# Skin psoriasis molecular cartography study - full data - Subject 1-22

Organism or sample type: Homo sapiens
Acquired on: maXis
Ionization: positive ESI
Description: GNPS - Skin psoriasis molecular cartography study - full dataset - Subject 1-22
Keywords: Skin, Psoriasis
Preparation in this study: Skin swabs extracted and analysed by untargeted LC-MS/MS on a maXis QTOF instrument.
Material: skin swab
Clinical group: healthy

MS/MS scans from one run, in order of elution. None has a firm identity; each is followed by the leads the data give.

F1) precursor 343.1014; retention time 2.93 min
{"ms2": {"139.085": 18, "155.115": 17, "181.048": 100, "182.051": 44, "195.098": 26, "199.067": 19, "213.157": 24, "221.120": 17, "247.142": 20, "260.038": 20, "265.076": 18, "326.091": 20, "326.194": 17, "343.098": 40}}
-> The ion is C15H19O9+. A better scan would help confirm this. Much of the strong signal is not assigned to this ion.

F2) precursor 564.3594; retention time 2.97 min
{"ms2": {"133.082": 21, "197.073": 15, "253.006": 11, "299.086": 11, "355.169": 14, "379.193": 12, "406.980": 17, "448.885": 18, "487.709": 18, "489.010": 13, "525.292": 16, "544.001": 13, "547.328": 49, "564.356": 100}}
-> The ion is C24H54NO13+. A better scan would help confirm this.

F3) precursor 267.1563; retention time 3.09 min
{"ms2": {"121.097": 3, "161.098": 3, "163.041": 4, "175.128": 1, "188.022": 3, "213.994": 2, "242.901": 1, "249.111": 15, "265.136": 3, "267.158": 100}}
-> Best ion formula, uncertain: C13H24NaO4+. A better scan would help confirm this.

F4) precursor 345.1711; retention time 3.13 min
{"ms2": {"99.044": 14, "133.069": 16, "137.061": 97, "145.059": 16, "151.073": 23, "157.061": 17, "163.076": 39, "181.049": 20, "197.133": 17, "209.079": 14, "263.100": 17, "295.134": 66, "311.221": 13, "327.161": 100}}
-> C20H25O5+; most likely C20H24O5 as [M+H]+. No structure assigned. Estimated probability 0.72.
Peak assignments: 99.044: C5H7O2+; 137.061: C8H9O2+; 163.076: C10H11O2+ (loss of C10H14O3); 181.049: C9H9O4+ (loss of C11H16O); 197.133: C15H17+ (loss of C5H8O5); 295.134: C19H19O3+ (loss of CH6O2); 327.161: C20H23O4+ (loss of H2O)
Structure candidates, most likely first: 3,4-Divanillyltetrahydrofuran, COc1cc(CC2COCC2Cc2ccc(O)c(OC)c2)ccc1O as [M+H]+ (5%); Secoisolariciresinol, COc1cc(CC(CO)C(CO)Cc2ccc(O)c(OC)c2)ccc1O as [M+H-H2O]+ (5%); none of these (90%)

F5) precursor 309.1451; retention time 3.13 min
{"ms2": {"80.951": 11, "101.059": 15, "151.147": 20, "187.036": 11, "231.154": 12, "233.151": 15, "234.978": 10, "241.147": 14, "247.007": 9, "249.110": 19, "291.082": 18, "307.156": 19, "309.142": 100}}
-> Best ion formula, uncertain: C15H21N2O5+. A better scan would help confirm this.

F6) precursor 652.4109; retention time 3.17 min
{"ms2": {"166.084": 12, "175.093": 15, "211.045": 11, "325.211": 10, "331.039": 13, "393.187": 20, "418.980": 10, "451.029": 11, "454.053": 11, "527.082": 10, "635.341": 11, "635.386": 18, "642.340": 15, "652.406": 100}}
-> Best ion formula, uncertain: C28H62NO15+. A better scan would help confirm this.

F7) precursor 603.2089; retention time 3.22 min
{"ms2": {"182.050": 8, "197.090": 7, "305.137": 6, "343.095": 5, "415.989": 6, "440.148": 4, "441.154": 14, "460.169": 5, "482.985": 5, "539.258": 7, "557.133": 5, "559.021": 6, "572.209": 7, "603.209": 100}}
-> Best ion formula, uncertain: C28H36NaO13+. A better scan would help confirm this.

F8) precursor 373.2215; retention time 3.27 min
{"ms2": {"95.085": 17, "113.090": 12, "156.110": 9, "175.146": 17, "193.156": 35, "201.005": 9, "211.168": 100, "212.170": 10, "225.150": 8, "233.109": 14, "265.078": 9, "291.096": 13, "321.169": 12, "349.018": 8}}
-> C19H33O7+; most likely C19H32O7 as [M+H]+. No structure assigned. A better scan would help confirm this. Estimated probability 0.90.
Peak assignments: 95.085: C7H11+; 211.168: C13H23O2+ (loss of C6H10O5); 321.169: C18H25O5+ (loss of CH8O2)
Structure candidates for C19H32O7 [M+H]+, most likely first: Megastigm-5-en-4-one 9-glucoside, CC1=C(CCC(C)OC2OC(CO)C(O)C(O)C2O)C(C)(C)CCC1=O (25%); none of these (75%)

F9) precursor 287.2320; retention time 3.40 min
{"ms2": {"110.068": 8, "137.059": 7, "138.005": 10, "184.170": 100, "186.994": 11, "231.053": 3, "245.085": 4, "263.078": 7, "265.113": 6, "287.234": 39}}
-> C15H31N2O3+; most likely C15H30N2O3 as [M+H]+. No structure assigned. A better scan would help confirm this. Estimated probability 0.73.
Peak assignments: 137.059: C8H9O2+ (loss of C7H22N2O); 184.170: C11H22NO+ (loss of C4H9NO2); 287.234: C15H31N2O3+ (precursor)

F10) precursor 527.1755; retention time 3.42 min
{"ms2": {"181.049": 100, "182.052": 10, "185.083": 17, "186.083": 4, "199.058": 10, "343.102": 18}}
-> C24H31O13+; most likely C24H30O13 as [M+H]+. No structure assigned. A better scan would help confirm this. Estimated probability 0.75.
Peak assignments: 181.049: C9H9O4+; 343.102: C15H19O9+ (loss of C9H12O4)
Structure candidates for C24H30O13 [M+H]+, most likely first: COc1cc(C(=O)OCC2OC(Oc3cc(OC)c(OC)c(OC)c3)C(O)C(O)C2O)cc(OC)c1O (16%); none of these (84%)

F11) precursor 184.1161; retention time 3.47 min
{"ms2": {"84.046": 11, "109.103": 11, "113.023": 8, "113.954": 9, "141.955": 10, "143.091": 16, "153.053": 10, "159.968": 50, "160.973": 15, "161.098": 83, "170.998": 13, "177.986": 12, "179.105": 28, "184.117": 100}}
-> Formula: undetermined. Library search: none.

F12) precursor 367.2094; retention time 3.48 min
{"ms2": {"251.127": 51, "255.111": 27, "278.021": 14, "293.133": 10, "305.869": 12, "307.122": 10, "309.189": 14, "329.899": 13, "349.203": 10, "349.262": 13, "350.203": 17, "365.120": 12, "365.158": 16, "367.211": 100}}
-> Best ion formula, uncertain: C18H32NaO6+. A better scan would help confirm this.

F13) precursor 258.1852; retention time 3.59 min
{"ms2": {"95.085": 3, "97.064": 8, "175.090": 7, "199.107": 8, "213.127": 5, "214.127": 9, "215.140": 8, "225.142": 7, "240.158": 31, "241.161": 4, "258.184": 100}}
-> Best ion formula, uncertain: C17H24NO+.

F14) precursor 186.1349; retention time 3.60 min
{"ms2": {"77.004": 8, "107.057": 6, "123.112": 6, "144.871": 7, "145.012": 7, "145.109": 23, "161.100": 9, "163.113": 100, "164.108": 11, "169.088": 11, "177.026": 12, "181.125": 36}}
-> Formula: undetermined. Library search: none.

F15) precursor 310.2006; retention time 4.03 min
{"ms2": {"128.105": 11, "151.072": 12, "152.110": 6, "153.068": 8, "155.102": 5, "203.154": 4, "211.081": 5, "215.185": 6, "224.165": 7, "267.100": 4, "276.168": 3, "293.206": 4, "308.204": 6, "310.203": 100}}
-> Best ion formula, uncertain: C17H28NO4+. A better scan would help confirm this.

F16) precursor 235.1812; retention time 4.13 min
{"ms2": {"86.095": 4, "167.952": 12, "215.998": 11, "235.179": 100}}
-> Best ion formula, uncertain: C14H23N2O+.

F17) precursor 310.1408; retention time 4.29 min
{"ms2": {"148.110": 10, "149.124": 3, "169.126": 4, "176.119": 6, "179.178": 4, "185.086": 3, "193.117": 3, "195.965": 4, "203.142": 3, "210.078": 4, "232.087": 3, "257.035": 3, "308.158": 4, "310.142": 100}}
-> Best ion formula, uncertain: C17H19F3NO+.

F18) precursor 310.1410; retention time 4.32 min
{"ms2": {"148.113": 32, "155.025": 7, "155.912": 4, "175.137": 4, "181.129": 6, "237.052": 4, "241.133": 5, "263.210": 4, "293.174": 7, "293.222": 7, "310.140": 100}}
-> Tentatively Fluoxetine, CNCCC(Oc1ccc(C(F)(F)F)cc1)c1ccccc1 (C17H18F3NO, [M+H]+).

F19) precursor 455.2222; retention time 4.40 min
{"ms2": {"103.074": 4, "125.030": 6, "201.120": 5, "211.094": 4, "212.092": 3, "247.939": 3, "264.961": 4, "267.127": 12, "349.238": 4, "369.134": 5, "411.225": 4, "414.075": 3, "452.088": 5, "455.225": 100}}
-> Best ion formula, uncertain: C21H36NaO9+. This ion alone may not settle the call.

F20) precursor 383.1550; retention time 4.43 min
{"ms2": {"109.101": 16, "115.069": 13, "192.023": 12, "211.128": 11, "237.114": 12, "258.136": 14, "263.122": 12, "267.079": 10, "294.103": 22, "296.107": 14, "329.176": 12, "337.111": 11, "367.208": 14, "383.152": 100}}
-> Best ion formula, uncertain: C22H24ClN2O2+. A better scan would help confirm this.

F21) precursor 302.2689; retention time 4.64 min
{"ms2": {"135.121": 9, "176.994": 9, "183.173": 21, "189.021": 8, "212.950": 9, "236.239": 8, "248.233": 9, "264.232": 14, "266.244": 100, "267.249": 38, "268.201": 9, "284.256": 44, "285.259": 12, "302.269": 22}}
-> Best ion formula, uncertain: C17H36NO3+. A better scan would help confirm this.

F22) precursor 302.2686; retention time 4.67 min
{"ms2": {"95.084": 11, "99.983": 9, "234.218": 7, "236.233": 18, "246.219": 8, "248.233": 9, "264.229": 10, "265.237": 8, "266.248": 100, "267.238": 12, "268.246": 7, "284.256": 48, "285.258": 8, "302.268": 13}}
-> The ion is C17H36NO3+. A better scan would help confirm this. Estimated probability 0.90.
Peak assignments: 266.248: C17H32NO+ (loss of 2 H2O); 302.268: C17H36NO3+ (precursor)
Structure candidates for C17H35NO3 [M+H]+, most likely first: 2-dodecyl-5-(hydroxymethyl)pyrrolidine-3,4-diol, CCCCCCCCCCCCC1NC(CO)C(O)C1O (12%); 2-(hydroxymethyl)-6-undecylpiperidine-3,4-diol, CCCCCCCCCCCC1CC(O)C(O)C(CO)N1 (7%); 2-(1-hydroxytridecyl)pyrrolidine-3,4-diol, CCCCCCCCCCCCC(O)C1NCC(O)C1O (6%); none of these (75%)

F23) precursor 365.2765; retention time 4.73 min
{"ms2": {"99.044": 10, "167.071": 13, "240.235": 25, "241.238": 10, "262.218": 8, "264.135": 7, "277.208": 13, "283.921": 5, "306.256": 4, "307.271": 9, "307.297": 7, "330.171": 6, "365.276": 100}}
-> Best ion formula, uncertain: C19H38N2NaO3+.

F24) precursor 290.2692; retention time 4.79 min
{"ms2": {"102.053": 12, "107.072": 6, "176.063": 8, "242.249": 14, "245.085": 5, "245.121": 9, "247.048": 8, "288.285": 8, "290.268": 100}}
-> Best ion formula, uncertain: C16H36NO3+. A better scan would help confirm this.

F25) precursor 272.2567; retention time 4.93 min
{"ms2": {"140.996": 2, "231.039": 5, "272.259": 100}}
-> Best ion formula, uncertain: C16H34NO2+. A better scan would help confirm this.

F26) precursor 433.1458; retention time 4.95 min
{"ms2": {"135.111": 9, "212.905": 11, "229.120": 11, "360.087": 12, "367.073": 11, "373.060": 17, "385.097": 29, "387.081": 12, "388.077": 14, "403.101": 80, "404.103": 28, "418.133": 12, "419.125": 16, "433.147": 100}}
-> Best ion formula, uncertain: C22H25O9+. A better scan would help confirm this.

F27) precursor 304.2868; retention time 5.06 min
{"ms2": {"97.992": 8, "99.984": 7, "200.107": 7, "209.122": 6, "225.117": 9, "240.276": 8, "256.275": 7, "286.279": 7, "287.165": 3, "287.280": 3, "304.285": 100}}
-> Best ion formula, uncertain: C17H38NO3+. A better scan would help confirm this.

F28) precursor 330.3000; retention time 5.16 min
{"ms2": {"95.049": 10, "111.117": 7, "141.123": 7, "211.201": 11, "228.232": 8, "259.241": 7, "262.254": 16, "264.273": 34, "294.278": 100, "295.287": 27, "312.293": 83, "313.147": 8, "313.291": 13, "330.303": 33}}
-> The ion is C19H40NO3+. A better scan would help confirm this. Estimated probability 0.94.
Peak assignments: 95.049: C6H7O+; 111.117: C8H15+; 228.232: C14H30NO+ (loss of C5H10O2); 259.241: C19H31+ (loss of H9NO3); 262.254: C18H32N+ (loss of CH8O3); 294.278: C19H36NO+ (loss of 2 H2O); 330.303: C19H40NO3+ (precursor)

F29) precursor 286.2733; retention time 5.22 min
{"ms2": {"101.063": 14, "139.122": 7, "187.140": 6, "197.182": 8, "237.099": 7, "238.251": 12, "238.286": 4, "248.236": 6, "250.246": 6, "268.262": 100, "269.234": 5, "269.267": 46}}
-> C17H36NO2+; most likely C17H35NO2 as [M+H]+. No structure assigned. A better scan would help confirm this. Estimated probability 0.77.
Peak assignments: 268.262: C17H34NO+ (loss of H2O)
